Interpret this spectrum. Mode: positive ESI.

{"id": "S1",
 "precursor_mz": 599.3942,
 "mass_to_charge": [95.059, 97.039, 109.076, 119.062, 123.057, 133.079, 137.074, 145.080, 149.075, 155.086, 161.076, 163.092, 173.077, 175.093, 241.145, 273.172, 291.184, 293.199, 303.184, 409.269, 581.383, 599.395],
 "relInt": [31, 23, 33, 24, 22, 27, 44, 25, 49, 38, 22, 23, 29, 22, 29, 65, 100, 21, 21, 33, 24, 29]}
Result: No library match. Formula: undetermined. Precursor loses H2O to 581.383. Low-mass fragments fit 155.086 C12H11+, 109.076 C6H9N2+, 97.039 C4H5N2O+, 95.059 C5H7N2+. Retention time: 264 s.

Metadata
Organism: Cantharellus cascadensis
MS platform: impact HD
Extract: methanol
Material: mushroom fruiting body tissue
Setting: wild collected, mushroom festival, rural
Project: Mount Pisgah Mushrooms 2019 Samples
